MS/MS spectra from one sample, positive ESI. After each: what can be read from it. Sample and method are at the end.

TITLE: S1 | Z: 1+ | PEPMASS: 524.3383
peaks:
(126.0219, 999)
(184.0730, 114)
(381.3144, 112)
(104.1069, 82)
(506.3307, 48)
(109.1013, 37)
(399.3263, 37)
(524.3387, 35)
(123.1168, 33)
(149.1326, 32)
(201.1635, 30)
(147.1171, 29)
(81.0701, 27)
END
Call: Likely formula C29H49NO5S ([M+H]+, ion C29H50NO5S+). Retention 7.9 min.
Peaks: 104.1069 C5H14NO+ | 126.0219 C2H8NO3S+ | 184.0730 C9H12O4+• | 381.3144 C27H41O+ loss of C2H9NO4S | 506.3307 C29H48NO4S+ loss of H2O | 524.3387 C29H50NO5S+ precursor
Possible structures for C29H49NO5S [M+H]+ (probability): CC(CCCC(C)C1CCC2C3CCC4CC(=O)CCC4(C)C3CCC12C)C(=O)NCCS(=O)(=O)O (in silico), p=13% | none of these, p=87%

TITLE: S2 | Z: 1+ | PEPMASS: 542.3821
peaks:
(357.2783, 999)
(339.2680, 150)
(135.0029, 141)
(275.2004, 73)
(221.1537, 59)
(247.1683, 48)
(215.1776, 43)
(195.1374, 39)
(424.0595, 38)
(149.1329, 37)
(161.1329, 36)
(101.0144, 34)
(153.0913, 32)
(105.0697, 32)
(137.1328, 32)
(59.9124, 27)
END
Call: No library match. Tentative formulas, best first: C33H52NO5+ (score 0.89, explains 69%). Under C33H52NO5+: main product ions: 357.2783 C24H37O2+, 339.2680 C24H35O+, 275.2004 C18H27O2+, 247.1683 C16H23O2+, 221.1537 C14H21O2+. Retention 8.5 min.

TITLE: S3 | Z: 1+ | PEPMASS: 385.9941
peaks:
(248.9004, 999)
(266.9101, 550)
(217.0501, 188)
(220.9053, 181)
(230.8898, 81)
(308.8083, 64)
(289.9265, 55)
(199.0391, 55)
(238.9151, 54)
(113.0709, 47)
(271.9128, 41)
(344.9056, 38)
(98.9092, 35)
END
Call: Reads as inorganic or metal-containing ion. Retention 12.8 min.

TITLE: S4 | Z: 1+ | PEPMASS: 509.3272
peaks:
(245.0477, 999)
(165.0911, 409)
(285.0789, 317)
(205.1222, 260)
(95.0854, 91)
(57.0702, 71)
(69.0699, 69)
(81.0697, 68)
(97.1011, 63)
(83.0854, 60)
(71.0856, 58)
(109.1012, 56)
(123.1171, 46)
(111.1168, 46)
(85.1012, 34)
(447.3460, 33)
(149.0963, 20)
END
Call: Likely formula C29H48O5S ([M+H]+, ion C29H49O5S+). Retention 7.3 min.
Peaks: 57.0702 C4H9+ | 69.0699 C5H9+ | 71.0856 C5H11+ | 81.0697 C6H9+ | 83.0854 C6H11+ | 95.0854 C7H11+ | 97.1011 C7H13+ | 109.1012 C8H13+ | 111.1168 C8H15+ | 123.1171 C9H15+ | 165.0911 C10H13O2+ | 205.1222 C13H17O2+ | 245.0477 C10H13O5S+ | 285.0789 C13H17O5S+
Possible structures for C29H48O5S [M+H]+ (probability): Cc1c(C)c2c(c(C)c1OS(=O)(=O)O)CCC(C)(C=CCC(C)CCCC(C)CCCC(C)C)O2 (in silico), p=10% | none of these, p=90%

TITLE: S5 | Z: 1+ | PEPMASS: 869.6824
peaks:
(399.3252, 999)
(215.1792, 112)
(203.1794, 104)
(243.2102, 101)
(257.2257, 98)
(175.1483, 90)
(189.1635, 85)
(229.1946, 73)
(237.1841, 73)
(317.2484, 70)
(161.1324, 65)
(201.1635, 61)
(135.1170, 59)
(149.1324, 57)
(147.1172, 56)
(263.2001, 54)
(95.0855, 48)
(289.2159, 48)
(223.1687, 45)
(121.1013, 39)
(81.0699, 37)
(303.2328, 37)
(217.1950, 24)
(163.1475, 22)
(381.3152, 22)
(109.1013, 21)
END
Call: Ion formula probably C54H93O8+. Class: Steroids and steroid derivatives. Retention 7.7 min.
Peaks: 95.0855 C7H11+ | 135.1170 C10H15+ | 147.1172 C11H15+ | 149.1324 C11H17+ | 161.1324 C12H17+ | 175.1483 C13H19+ | 189.1635 C14H21+ | 201.1635 C15H21+ | 203.1794 C15H23+ | 215.1792 C16H23+ | 223.1687 C14H23O2+ | 229.1946 C17H25+ | 237.1841 C15H25O2+ | 243.2102 C18H27+ | 257.2257 C19H29+ | 263.2001 C17H27O2+ | 289.2159 C19H29O2+ | 317.2484 C21H33O2+ | 399.3252 C27H43O2+
Possible structures for C27H46O4 [2M+H]+ (probability): 3beta,7beta-Dihydroxy-5beta-cholestan-26-oic acid, CC(CCCC(C)C1CCC2C3C(O)CC4CC(O)CCC4(C)C3CCC12C)C(=O)O, p=30% | none of these, p=70%

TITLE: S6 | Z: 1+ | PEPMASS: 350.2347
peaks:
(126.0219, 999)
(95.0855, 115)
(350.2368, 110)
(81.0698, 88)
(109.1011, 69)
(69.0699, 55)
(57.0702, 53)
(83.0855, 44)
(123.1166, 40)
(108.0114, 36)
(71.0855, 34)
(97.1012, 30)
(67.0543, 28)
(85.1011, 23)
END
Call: [M+H]+ of C17H35NO4S; a weak lead is methyl 2-(tetradecanoylamino)ethanesulfonate, CCCCCCCCCCCCCC(=O)NCCS(=O)(=O)OC or something close to it. Class: Fatty Acyls. Retention 7.4 min.
Peaks: 57.0702 C4H9+ | 69.0699 C5H9+ | 81.0698 C6H9+ | 83.0855 C6H11+ | 95.0855 C7H11+ | 109.1011 C8H13+ | 123.1166 C9H15+ | 126.0219 C2H8NO3S+ | 350.2368 C17H36NO4S+ precursor

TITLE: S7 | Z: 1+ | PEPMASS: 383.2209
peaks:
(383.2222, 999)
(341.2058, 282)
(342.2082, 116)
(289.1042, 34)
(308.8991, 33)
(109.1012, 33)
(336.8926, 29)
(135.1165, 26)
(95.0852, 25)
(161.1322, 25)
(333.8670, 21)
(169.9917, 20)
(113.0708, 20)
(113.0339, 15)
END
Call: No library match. No confident formula. By mass alone: 161.1322 C12H17+, 135.1165 C10H15+, 113.0708 C5H9N2O+, 109.1012 C8H13+, 95.0852 C7H11+. Retention 7.5 min.

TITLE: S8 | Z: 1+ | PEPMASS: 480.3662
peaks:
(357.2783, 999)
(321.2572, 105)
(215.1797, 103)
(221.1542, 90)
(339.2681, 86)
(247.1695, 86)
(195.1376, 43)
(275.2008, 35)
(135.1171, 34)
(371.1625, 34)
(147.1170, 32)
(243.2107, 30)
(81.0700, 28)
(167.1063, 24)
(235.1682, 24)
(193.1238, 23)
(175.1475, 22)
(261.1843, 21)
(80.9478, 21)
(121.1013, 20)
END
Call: Ion formula probably C28H50NO5+. Some main peaks are unassigned, so the spectrum may be mixed. Retention 8.2 min.

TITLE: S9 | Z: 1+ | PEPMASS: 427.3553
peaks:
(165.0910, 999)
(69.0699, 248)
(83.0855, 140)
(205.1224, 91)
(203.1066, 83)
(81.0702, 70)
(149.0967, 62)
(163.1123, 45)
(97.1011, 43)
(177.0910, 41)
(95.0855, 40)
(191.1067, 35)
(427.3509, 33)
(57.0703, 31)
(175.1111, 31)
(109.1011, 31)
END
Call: Likely formula C29H46O2 ([M+H]+, ion C29H47O2+). Class: Prenol lipids. Retention 8.9 min.
Peaks: 69.0699 C5H9+ | 81.0702 C6H9+ | 83.0855 C6H11+ | 95.0855 C7H11+ | 97.1011 C7H13+ | 149.0967 C10H13O+ | 163.1123 C11H15O+ | 165.0910 C10H13O2+ | 177.0910 C11H13O2+ | 203.1066 C13H15O2+ | 205.1224 C13H17O2+
Possible structures for C29H46O2 [M+H]+ (probability): CC(C)=CCCC(C)=CCCC(C)CCCC1(C)CCc2c(C)c(O)c(C)c(C)c2O1, p=49% | none of these, p=51%

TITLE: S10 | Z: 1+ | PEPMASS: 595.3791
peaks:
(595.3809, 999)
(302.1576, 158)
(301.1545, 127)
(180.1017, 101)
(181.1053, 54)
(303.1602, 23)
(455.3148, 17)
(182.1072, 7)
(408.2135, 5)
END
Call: Composition C31H56NaO9+; not identified further. Another ion of the same compound would help confirm this. Retention 7.8 min.

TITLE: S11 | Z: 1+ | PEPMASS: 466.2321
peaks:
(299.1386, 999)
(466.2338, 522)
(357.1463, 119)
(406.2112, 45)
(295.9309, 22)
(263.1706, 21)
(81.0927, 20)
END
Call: Ion formula probably C26H32N3O5+. Retention 8.1 min.
Peaks: 299.1386 C17H19N2O3+ loss of C9H13NO2 | 406.2112 C24H28N3O3+ loss of C2H4O2 | 466.2338 C26H32N3O5+ precursor

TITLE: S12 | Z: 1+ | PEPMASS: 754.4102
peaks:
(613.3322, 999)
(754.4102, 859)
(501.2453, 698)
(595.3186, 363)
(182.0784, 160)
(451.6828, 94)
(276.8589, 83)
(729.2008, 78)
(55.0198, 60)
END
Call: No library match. Tentative formulas, best first: C35H65NO14P+ (score 0.08, explains 72%). Retention 7.4 min.

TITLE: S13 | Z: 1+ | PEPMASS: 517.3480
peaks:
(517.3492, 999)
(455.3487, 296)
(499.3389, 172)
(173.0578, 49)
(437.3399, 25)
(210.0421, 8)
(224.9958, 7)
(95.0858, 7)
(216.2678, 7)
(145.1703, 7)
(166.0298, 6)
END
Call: Ion formula probably C29H50NaO6+. Retention 7.4 min.
Peaks: 173.0578 C9H10NaO2+ | 437.3399 C28H46NaO2+ loss of CH4O4 | 455.3487 C28H48NaO3+ loss of CH2O3 | 499.3389 C29H48NaO5+ loss of H2O | 517.3492 C29H50NaO6+ precursor

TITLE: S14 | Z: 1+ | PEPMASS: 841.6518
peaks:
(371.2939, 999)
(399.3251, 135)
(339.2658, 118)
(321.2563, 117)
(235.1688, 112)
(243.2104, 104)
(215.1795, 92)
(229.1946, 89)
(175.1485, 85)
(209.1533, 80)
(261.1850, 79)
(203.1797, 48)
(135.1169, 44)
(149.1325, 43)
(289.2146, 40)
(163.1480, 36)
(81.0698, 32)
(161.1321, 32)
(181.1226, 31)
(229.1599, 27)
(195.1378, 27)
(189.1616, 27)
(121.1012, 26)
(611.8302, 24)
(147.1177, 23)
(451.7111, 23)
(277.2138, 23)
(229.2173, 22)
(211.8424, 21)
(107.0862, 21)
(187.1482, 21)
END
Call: Ion formula probably C52H89O8+. Retention 7.9 min.
Peaks: 135.1169 C10H15+ | 149.1325 C11H17+ | 175.1485 C13H19+ | 203.1797 C15H23+ | 209.1533 C13H21O2+ | 215.1795 C16H23+ | 229.1946 C17H25+ | 235.1688 C15H23O2+ | 243.2104 C18H27+ | 261.1850 C17H25O2+ | 371.2939 C25H39O2+ | 399.3251 C27H43O2+

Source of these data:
Sample origin: Panthera tigris
Acquired on: Q Exactive
Material: feces
Method: LC-MS/MS, Q Exactive, DDA
Extract: 50% methanol
Study: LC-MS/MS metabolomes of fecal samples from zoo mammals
Keywords: Feces
